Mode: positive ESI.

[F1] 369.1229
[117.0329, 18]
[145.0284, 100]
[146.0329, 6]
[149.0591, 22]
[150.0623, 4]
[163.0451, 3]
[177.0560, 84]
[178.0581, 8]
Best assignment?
[M+H]+ of C17H20O9; best candidate, uncertain: 3-O-Feruloylquinic acid, COc1cc(C=CC(=O)OC2CC(O)(C(=O)O)CC(O)C2O)ccc1O. Class: Organooxygen compounds. (p = 0.66). Eluted at 2.0 min.
Assigned peaks: 117.0329 = C8H5O+ | 145.0284 = C9H5O2+ | 149.0591 = C9H9O2+ | 177.0560 = C10H9O3+
Candidates for C17H20O9 [M+H]+, with the chance of each: 3-O-Feruloylquinic acid, COc1cc(C=CC(=O)OC2CC(O)(C(=O)O)CC(O)C2O)ccc1O: 66% | COc1ccc(C=CC(=O)OC2CC(O)(C(=O)O)CC(O)C2O)cc1O: 8% | 4-Feruloylquinic acid, COc1cc(C=CC(=O)OC2C(O)CC(O)(C(=O)O)CC2O)ccc1O: 4% | not listed: 22%

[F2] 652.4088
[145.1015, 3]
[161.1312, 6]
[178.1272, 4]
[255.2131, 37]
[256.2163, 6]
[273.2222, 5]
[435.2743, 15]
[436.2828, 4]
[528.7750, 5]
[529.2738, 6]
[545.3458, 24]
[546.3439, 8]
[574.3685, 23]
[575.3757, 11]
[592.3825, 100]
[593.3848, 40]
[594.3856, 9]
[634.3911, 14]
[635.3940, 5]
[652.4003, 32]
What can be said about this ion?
C35H58NO10+; most likely C35H57NO10 as [M+H]+. No structure assigned. (p = 0.85). Eluted at 2.6 min.
Assigned peaks: 161.1312 = C12H17+ | 255.2131 = C19H27+ | 273.2222 = C19H29O+ | 435.2743 = C25H39O6+ | 545.3458 = C32H49O7+ | 546.3439 = C31H48NO7+ | 574.3685 = C33H52NO7+ loss of C2H6O3 | 575.3757 = C30H55O10+ loss of C5H3N | 592.3825 = C33H54NO8+ loss of C2H4O2 | 634.3911 = C35H56NO9+ loss of H2O | 652.4003 = C35H58NO10+ (precursor)
Candidates for C35H57NO10 [M+H]+, with the chance of each: CC(=O)OC1CC(CO)CNC12OC1CC3C4CCC5CC(OC6OC(CO)C(O)C(O)C6O)CCC5(C)C4CCC3(C)C1C2C (in silico): 21% | not listed: 79%

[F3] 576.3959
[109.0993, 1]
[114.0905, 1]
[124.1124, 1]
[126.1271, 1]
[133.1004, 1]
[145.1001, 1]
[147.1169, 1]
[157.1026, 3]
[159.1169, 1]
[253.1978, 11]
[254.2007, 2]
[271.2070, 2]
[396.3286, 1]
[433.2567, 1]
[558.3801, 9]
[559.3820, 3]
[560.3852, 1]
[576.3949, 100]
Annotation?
[M+H]+ of C33H53NO7; a weak lead is 3beta-{O-glucopyranosyloxy}-22alphaN-spirosol-5-ene, CC1CCC2(NC1)OC1CC3C4CC=C5CC(OC6OC(CO)C(O)C(O)C6O)CCC5(C)C4CCC3(C)C1C2C or something close to it. Class: Steroids and steroid derivatives. (p = 0.57). Eluted at 2.8 min.
Assigned peaks: 114.0905 = C6H12NO+ | 124.1124 = C8H14N+ | 126.1271 = C8H16N+ | 133.1004 = C10H13+ | 145.1001 = C11H13+ | 147.1169 = C11H15+ | 157.1026 = C12H13+ | 159.1169 = C12H15+ | 253.1978 = C19H25+ | 271.2070 = C19H27O+ | 396.3286 = C27H42NO+ | 433.2567 = C25H37O6+ | 558.3801 = C33H52NO6+ loss of H2O | 576.3949 = C33H54NO7+ (precursor)
Candidates for C33H53NO7 [M+H]+, with the chance of each: 3beta-{O-glucopyranosyloxy}-22alphaN-spirosol-5-ene, CC1CCC2(NC1)OC1CC3C4CC=C5CC(OC6OC(CO)C(O)C(O)C6O)CCC5(C)C4CCC3(C)C1C2C: 57% | not listed: 43%

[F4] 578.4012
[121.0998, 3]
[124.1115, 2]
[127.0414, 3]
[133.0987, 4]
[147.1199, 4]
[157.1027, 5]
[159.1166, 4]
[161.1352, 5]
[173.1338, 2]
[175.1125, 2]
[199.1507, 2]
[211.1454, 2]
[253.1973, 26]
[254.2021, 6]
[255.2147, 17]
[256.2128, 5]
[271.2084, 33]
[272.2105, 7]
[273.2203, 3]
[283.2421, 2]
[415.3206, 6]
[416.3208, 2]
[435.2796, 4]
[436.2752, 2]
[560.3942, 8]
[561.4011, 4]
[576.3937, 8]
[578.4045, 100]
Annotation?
C33H56NO7+; most likely C33H55NO7 as [M+H]+. No structure assigned. This scan alone may not settle the call. (p = 0.75). Eluted at 3.8 min.
Assigned peaks: 121.0998 = C9H13+ | 124.1115 = C8H14N+ | 157.1027 = C12H13+ | 159.1166 = C12H15+ | 173.1338 = C13H17+ | 175.1125 = C12H15O+ | 253.1973 = C19H25+ | 271.2084 = C19H27O+ | 273.2203 = C19H29O+ | 283.2421 = C21H31+ | 415.3206 = C27H43O3+ | 416.3208 = C26H42NO3+ | 560.3942 = C33H54NO6+ loss of H2O | 578.4045 = C33H56NO7+ (precursor)
Candidates for C33H55NO7 [M+H]+, with the chance of each: CC1CCC2(NC1)OC1CC3C4CCC5CC(OC6OC(CO)C(O)C(O)C6O)CCC5(C)C4CCC3(C)C1C2C: 40% | not listed: 60%

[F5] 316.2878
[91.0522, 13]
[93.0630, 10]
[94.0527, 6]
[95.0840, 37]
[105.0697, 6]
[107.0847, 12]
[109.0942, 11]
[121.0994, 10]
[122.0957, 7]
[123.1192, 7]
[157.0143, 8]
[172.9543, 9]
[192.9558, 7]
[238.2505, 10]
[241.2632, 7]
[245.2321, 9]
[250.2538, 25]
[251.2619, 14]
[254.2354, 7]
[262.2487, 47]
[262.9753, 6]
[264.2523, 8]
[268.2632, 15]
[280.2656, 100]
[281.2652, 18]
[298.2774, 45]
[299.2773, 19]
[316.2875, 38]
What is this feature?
Ion formula probably C18H38NO3+. (p = 0.80). Eluted at 4.5 min.
Assigned peaks: 95.0840 = C7H11+ | 105.0697 = C8H9+ | 107.0847 = C8H11+ | 121.0994 = C9H13+ | 122.0957 = C8H12N+ | 238.2505 = C16H32N+ loss of C2H6O3 | 250.2538 = C17H32N+ loss of CH6O3 | 268.2632 = C17H34NO+ loss of CH4O2 | 280.2656 = C18H34NO+ loss of 2 H2O | 298.2774 = C18H36NO2+ loss of H2O | 316.2875 = C18H38NO3+ (precursor)

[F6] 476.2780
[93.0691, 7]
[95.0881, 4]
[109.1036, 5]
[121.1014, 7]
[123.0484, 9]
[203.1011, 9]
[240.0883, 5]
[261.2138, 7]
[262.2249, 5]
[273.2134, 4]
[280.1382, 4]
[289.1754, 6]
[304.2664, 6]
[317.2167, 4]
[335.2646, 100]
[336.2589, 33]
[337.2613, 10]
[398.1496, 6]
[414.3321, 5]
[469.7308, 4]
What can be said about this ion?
Composition C23H43NO7P+; not identified further. Eluted at 4.7 min.

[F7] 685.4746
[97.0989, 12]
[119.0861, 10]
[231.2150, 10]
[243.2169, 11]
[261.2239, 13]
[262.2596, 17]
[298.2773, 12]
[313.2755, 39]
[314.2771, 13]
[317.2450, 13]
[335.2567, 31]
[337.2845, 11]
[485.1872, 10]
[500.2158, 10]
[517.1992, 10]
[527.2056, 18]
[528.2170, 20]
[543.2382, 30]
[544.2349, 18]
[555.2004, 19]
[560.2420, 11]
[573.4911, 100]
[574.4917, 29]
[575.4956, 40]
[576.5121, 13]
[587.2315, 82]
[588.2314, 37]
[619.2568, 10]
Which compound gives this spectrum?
Ion formula probably C38H70O8P+. This scan alone may not settle the call. Much of the strong signal is not assigned to this ion. Eluted at 7.1 min.

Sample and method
Organisms in the study include: Solanum lycopersicum, Capsicum annuum, Solanum umbelliferum
Mass spectrometer: micrOTOF-Q II
Sample: extract: ethyl acetate:methanol:water 2:2:1; material: flower
Study: 3D Nightshades MTQ
